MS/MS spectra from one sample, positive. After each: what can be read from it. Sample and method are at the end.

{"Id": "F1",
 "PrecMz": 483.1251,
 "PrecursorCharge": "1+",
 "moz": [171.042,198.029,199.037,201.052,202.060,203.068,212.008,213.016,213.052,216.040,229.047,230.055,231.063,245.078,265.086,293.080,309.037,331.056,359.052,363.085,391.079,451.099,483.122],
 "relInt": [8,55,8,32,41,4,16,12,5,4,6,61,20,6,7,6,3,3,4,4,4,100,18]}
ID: Ion formula probably C23H24NaO10+. This ion alone may not settle the call. (p = 0.75). RT 4.8 min.
Peaks: m/z 483.122 C23H24NaO10+ (precursor); m/z 451.099 C22H20NaO9+; m/z 363.085 C19H16NaO6+; m/z 293.080 C16H14NaO4+; m/z 265.086 C17H13O3+; m/z 245.078 C12H14NaO4+; m/z 231.063 C11H12NaO4+; m/z 230.055 C11H11NaO4+•; m/z 229.047 C11H10NaO4+; m/z 213.016 C10H6NaO4+; m/z 203.068 C10H12NaO3+; m/z 202.060 C10H11NaO3+•; m/z 201.052 C10H10NaO3+; m/z 199.037 C10H8NaO3+; m/z 198.029 C10H7NaO3+•; m/z 171.042 C9H8NaO2+

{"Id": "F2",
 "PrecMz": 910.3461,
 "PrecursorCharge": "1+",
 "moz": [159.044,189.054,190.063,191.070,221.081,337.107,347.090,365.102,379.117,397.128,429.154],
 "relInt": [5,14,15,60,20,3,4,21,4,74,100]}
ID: Ion formula probably C46H56NO18+. This ion alone may not settle the call. (p = 0.77). RT 4.8 min.
Peaks: m/z 429.154 C23H25O8+; m/z 397.128 C22H21O7+; m/z 365.102 C21H17O6+; m/z 221.081 C12H13O4+; m/z 191.070 C11H11O3+; m/z 190.063 C11H10O3+•; m/z 189.054 C11H9O3+; m/z 159.044 C10H7O2+

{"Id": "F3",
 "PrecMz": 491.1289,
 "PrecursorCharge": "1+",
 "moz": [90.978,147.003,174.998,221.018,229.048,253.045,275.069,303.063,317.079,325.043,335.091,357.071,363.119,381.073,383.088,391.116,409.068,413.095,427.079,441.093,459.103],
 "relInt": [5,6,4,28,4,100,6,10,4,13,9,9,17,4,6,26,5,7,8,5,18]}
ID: No confident match or formula. RT 4.8 min.

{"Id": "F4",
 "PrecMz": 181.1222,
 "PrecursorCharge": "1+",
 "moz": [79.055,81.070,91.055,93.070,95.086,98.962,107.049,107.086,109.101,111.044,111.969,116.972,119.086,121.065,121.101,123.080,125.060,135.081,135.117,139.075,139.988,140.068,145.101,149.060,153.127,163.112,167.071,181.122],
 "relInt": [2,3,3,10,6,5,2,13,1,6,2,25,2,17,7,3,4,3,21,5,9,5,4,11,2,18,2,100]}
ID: Likely Dihydroactinidiolide, CC1(C)CCCC2(C)OC(=O)C=C12 (C11H16O2, [M+H]+). (p = 0.88). RT 4.7 min.
Peaks: m/z 181.122 C11H17O2+ (precursor); m/z 163.112 C11H15O+; m/z 153.127 C10H17O+; m/z 145.101 C11H13+; m/z 139.075 C8H11O2+; m/z 135.117 C10H15+; m/z 135.081 C9H11O+; m/z 125.060 C7H9O2+; m/z 123.080 C8H11O+; m/z 121.101 C9H13+; m/z 121.065 C8H9O+; m/z 119.086 C9H11+; m/z 111.044 C6H7O2+; m/z 109.101 C8H13+; m/z 107.086 C8H11+; m/z 107.049 C7H7O+; m/z 95.086 C7H11+; m/z 93.070 C7H9+; m/z 91.055 C7H7+; m/z 81.070 C6H9+; m/z 79.055 C6H7+
Chance of each structure for C11H16O2 [M+H]+: Dihydroactinidiolide, CC1(C)CCCC2(C)OC(=O)C=C12 0.88; not listed 0.12

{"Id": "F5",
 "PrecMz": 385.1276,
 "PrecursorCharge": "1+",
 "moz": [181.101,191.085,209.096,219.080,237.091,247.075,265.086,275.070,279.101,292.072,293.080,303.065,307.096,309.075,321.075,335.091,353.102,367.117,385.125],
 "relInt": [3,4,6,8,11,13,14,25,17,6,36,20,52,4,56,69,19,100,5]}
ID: Likely formula C21H20O7 ([M+H]+, ion C21H21O7+). (p = 0.71). RT 4.7 min.
Peaks: m/z 385.125 C21H21O7+ (precursor); m/z 367.117 C21H19O6+; m/z 353.102 C20H17O6+; m/z 335.091 C20H15O5+; m/z 321.075 C19H13O5+; m/z 307.096 C19H15O4+; m/z 303.065 C19H11O4+; m/z 293.080 C18H13O4+; m/z 279.101 C18H15O3+; m/z 265.086 C17H13O3+; m/z 247.075 C17H11O2+; m/z 237.091 C16H13O2+; m/z 219.080 C16H11O+; m/z 209.096 C15H13O+; m/z 191.085 C15H11+

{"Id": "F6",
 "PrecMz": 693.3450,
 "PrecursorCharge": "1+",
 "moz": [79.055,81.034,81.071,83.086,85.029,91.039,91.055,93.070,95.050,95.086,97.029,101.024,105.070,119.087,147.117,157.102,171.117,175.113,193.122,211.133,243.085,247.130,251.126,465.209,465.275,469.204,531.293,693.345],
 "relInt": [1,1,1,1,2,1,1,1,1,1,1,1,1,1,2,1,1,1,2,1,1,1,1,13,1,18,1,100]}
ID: Ion formula probably C34H54NaO13+. (p = 0.63). RT 4.8 min.
Peaks: m/z 693.345 C34H54NaO13+ (precursor); m/z 531.293 C28H44NaO8+; m/z 469.204 C21H34NaO10+; m/z 465.209 C22H34NaO9+; m/z 251.126 C12H20NaO4+; m/z 247.130 C13H20NaO3+; m/z 243.085 C9H16NaO6+; m/z 211.133 C12H19O3+; m/z 193.122 C12H17O2+; m/z 175.113 C12H15O+; m/z 171.117 C13H15+; m/z 147.117 C11H15+; m/z 119.087 C9H11+; m/z 105.070 C8H9+; m/z 97.029 C5H5O2+; m/z 95.050 C6H7O+; m/z 93.070 C7H9+; m/z 91.055 C7H7+; m/z 91.039 C3H7O3+; m/z 85.029 C4H5O2+; m/z 83.086 C6H11+; m/z 81.034 C5H5O+; m/z 79.055 C6H7+

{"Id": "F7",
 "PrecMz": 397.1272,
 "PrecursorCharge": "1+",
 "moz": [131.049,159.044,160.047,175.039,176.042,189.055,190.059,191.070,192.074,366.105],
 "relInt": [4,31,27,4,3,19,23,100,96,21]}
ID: Ion formula probably C22H21O7+. Much of the strong signal is not assigned to this ion. RT 4.8 min.

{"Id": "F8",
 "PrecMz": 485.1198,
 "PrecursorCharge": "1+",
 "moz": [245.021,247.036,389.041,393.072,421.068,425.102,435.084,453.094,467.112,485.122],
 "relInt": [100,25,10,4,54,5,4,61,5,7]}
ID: Losses from the precursor: CH4O to 453.094. RT 4.8 min.

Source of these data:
Source: Stachytarpheta cayennensis
Instrument: Q Exactive
Sample metadata: material: plant; extract: methanol-water (4:1); latitude and longitude as deposited: 21.62 N, 158.02 W; method: C18 reverse phase, positive mode, Q Exactive
Data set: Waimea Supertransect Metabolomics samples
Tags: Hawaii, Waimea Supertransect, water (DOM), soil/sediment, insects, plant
